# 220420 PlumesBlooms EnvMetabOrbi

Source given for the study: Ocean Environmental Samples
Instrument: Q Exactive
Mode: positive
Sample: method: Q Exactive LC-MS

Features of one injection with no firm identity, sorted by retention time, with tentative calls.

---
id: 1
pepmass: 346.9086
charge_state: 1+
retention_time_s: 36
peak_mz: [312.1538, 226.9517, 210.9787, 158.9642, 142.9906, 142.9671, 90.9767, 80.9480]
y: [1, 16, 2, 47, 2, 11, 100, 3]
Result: Likely inorganic or metal-containing ion.

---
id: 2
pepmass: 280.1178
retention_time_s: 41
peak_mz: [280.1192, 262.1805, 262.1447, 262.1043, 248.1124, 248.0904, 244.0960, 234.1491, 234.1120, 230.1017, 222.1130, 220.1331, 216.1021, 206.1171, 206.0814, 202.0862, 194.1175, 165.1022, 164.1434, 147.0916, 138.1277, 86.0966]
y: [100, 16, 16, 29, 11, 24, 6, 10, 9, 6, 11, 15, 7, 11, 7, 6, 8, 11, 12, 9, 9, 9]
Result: Tentative composition C14H18NO5+.

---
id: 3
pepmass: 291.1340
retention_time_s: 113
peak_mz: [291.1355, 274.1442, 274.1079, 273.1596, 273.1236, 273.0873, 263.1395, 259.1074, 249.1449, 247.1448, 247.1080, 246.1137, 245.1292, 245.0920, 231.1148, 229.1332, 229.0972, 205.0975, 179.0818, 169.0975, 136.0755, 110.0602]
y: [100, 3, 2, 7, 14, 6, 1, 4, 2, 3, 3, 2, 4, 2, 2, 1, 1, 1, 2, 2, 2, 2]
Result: Main product ions: 273.1236 C15H17N2O3+, 259.1074 C14H15N2O3+, 247.1448 C14H19N2O2+, 245.1292 C14H17N2O2+. Tentative composition C15H19N2O4+.

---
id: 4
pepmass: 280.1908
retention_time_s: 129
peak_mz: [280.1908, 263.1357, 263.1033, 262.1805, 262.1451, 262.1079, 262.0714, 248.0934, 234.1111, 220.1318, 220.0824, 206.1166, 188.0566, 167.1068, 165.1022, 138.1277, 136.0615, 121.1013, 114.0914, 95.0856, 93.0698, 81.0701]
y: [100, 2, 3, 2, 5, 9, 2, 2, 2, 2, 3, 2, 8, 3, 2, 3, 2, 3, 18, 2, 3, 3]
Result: Tentative composition C16H26NO3+. This spectrum alone may not be enough to confirm it.

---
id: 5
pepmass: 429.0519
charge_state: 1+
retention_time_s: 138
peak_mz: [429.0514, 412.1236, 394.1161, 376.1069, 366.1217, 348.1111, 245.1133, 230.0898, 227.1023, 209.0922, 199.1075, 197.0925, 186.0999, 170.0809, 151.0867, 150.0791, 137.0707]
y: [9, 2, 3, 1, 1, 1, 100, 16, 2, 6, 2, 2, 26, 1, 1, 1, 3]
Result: Formula candidates: C17H18ClN2O7S+ 0.49.

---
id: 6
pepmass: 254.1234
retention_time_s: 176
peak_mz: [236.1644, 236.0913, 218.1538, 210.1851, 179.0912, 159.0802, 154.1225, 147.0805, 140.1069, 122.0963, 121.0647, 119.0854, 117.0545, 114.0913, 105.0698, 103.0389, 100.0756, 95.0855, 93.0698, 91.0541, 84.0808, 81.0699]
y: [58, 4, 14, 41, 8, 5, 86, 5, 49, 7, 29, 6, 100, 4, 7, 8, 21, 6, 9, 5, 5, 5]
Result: Tentative composition C9H20NO7+. This spectrum alone may not be enough to confirm it.

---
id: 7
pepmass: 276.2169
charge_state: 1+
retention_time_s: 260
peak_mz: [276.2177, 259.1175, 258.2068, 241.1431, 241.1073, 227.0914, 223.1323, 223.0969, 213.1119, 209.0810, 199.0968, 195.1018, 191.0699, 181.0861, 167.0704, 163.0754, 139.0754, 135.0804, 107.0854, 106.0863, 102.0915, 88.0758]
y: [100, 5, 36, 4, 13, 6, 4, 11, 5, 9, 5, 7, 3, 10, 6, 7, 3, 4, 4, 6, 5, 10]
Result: Peaks explained: 258.2068 C14H28NO3+, 135.0804 C9H11O+, 107.0854 C8H11+, 106.0863 C4H12NO2+, 102.0915 C5H12NO+, 88.0758 C4H10NO+. Tentative composition C14H30NO4+.

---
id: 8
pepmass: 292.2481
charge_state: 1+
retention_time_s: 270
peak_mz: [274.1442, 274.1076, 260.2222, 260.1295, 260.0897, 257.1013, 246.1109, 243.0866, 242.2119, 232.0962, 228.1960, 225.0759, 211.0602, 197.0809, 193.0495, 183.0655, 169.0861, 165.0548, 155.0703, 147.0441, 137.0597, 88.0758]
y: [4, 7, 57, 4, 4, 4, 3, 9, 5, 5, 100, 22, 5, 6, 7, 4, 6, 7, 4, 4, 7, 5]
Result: Main product ions: 260.2222 C14H30NO3+, 228.1960 C13H26NO2+, 88.0758 C4H10NO+. Tentative composition C15H34NO4+.

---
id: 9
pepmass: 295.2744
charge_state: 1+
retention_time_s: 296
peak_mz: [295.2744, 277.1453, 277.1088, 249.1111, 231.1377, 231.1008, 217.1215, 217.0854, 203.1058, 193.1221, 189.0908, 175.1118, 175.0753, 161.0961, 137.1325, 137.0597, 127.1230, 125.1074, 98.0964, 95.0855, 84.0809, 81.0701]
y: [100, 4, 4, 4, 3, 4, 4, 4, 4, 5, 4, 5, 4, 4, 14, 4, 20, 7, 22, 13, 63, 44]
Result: Peaks explained: 137.1325 C10H17+, 127.1230 C7H15N2+, 98.0964 C6H12N+, 95.0855 C7H11+, 84.0809 C5H10N+, 81.0701 C6H9+. Tentative composition C18H35N2O+.

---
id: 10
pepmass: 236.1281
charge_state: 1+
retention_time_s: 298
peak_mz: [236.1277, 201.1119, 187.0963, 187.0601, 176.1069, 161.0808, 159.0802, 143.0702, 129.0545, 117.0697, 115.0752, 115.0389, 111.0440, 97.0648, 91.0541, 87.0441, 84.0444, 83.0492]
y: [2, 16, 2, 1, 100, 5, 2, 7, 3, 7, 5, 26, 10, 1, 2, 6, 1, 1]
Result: Fragment formulas: 176.1069 C11H14NO+, 143.0702 C7H11O3+, 115.0389 C5H7O3+, 111.0440 C6H7O2+. Likely 4-acetamido-5-phenylpentanoic acid, CC(=O)NC(CCC(=O)O)Cc1ccccc1 (C13H17NO3, [M+H]+).
Candidates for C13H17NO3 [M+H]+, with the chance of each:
- 0.74 4-acetamido-5-phenylpentanoic acid, CC(=O)NC(CCC(=O)O)Cc1ccccc1
- 0.26 none of these

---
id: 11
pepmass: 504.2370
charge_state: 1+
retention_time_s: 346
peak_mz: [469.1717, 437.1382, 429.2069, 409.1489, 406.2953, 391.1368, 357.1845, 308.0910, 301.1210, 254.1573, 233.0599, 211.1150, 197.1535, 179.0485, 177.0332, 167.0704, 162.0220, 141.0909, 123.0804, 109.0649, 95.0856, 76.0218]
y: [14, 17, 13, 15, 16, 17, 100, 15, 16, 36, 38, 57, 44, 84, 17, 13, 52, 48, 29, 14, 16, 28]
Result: Fragment formulas: 357.1845 C17H29N2O4S+, 211.1150 C12H19OS+. Likely formula C22H37N3O8S ([M+H]+, ion C22H38N3O8S+). Class: Carboxylic acids and derivatives.

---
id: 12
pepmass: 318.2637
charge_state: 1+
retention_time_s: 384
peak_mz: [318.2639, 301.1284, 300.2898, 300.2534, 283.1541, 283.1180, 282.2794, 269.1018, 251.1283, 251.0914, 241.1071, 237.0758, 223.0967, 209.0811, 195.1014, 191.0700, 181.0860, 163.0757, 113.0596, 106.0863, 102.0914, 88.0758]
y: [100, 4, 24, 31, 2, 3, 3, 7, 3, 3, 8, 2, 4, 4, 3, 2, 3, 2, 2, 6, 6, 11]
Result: Fragment formulas: 300.2534 C17H34NO3+, 88.0758 C4H10NO+. Tentative composition C17H36NO4+.

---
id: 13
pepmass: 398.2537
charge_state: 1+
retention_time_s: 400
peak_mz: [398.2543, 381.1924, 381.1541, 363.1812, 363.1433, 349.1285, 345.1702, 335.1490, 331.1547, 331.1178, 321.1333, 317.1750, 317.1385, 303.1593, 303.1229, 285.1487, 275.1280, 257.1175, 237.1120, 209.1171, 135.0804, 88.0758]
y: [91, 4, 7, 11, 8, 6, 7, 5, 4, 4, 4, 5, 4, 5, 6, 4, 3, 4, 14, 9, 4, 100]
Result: Fragments: 237.1120 C13H17O4+, 209.1171 C12H17O3+, 88.0758 C4H10NO+. Tentative composition C21H36NO6+.

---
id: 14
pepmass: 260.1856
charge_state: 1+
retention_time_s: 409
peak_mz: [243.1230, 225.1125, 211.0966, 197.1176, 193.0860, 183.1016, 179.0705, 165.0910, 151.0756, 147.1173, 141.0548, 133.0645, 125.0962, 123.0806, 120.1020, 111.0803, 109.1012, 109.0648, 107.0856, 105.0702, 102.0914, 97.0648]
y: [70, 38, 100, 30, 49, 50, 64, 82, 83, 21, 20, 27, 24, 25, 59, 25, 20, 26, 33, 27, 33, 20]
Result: Main product ions: 197.1176 C11H17O3+, 183.1016 C10H15O3+, 165.0910 C10H13O2+, 133.0645 C9H9O+, 107.0856 C8H11+, 105.0702 C8H9+. Tentative composition C13H26NO4+.

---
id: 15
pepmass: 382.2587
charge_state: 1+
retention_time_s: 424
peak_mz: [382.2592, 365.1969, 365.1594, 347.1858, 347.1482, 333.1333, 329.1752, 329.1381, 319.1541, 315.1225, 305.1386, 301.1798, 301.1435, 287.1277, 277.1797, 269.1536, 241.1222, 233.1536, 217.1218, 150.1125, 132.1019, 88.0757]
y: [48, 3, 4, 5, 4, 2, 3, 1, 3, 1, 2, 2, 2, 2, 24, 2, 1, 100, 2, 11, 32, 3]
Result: Likely formula C21H35NO5 ([M+H]+, ion C21H36NO5+). Class: Benzene and substituted derivatives.
Candidates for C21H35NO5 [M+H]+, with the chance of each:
- 0.17 CC(C)(C)c1cc(C(=O)OCCN(CCO)CCO)cc(C(C)(C)C)c1O (in silico)
- 0.83 none of these

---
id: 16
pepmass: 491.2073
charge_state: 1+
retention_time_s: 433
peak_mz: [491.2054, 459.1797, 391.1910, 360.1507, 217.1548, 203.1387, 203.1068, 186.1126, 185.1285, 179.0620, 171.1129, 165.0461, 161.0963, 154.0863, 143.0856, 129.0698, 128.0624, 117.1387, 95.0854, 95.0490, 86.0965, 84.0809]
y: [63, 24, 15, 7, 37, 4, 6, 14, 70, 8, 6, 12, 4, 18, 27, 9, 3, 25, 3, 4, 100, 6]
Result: Assigned ions: 217.1548 C10H21N2O3+, 185.1285 C9H17N2O2+, 154.0863 C8H12NO2+, 143.0856 C11H11+, 117.1387 C6H17N2+, 86.0965 C5H12N+. Tentative composition C23H37Cl2N2O5+.

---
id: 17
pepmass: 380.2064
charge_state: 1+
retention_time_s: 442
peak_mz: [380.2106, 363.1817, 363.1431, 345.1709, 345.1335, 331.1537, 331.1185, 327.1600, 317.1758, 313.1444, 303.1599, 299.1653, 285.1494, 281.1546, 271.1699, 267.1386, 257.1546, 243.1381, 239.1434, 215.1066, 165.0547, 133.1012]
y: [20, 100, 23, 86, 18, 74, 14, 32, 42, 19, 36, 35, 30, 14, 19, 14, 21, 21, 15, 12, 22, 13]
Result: Fragment formulas: 331.1537 C19H23O5+, 317.1758 C19H25O4+. Likely formula C20H26O6 ([M+NH4]+, ion C20H30NO6+).

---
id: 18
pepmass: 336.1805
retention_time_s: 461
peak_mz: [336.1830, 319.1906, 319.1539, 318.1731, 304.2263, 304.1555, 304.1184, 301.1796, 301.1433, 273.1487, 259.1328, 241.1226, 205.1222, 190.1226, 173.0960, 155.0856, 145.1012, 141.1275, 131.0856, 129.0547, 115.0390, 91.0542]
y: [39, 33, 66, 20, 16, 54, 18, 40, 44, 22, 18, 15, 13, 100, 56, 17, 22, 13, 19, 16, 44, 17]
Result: Main product ions: 319.1539 C18H23O5+, 190.1226 C12H16NO+. Likely formula C18H25NO5 ([M+H]+, ion C18H26NO5+).

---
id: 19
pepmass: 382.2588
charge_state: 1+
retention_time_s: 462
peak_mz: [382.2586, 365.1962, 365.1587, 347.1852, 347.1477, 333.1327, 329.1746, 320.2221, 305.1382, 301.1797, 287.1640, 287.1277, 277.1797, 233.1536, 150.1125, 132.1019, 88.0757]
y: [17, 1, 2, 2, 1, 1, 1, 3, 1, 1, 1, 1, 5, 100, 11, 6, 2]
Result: Fragment formulas: 233.1536 C15H21O2+, 150.1125 C6H16NO3+. Likely formula C21H35NO5 ([M+H]+, ion C21H36NO5+). Class: Benzene and substituted derivatives.
Candidates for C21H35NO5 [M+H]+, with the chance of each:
- 0.17 CC(C)(C)c1cc(C(=O)OCCN(CCO)CCO)cc(C(C)(C)C)c1O (in silico)
- 0.83 none of these

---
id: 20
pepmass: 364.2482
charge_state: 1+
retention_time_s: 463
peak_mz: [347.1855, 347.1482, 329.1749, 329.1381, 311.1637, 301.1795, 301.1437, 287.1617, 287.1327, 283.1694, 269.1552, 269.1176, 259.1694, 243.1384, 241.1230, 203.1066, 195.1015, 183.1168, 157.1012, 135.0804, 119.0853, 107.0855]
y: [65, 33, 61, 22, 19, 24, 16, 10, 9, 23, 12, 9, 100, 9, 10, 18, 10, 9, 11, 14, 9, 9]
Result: Assigned ions: 301.1795 C19H25O3+, 283.1694 C19H23O2+, 259.1694 C17H23O2+. Tentative composition C21H34NO4+.

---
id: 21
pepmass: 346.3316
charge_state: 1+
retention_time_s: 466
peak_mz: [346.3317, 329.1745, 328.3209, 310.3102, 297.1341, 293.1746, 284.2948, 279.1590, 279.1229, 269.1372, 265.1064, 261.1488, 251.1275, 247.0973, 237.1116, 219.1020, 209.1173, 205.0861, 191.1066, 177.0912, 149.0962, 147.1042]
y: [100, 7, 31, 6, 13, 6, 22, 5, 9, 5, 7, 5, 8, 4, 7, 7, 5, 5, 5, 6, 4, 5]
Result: Fragment formulas: 328.3209 C20H42NO2+, 310.3102 C20H40NO+, 284.2948 C18H38NO+. Tentative composition C20H44NO3+.

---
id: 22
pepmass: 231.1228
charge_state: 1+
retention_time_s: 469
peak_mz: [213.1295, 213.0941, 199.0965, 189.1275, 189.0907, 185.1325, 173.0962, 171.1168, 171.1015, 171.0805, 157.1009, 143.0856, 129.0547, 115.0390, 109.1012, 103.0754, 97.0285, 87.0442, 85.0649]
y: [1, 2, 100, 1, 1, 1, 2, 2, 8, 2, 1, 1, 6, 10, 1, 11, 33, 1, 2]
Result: Fragments: 199.0965 C10H15O4+, 171.1015 C9H15O3+, 129.0547 C6H9O3+, 115.0390 C5H7O3+, 103.0754 C5H11O2+, 97.0285 C5H5O2+. Likely formula C11H18O5 ([M+H]+, ion C11H19O5+).
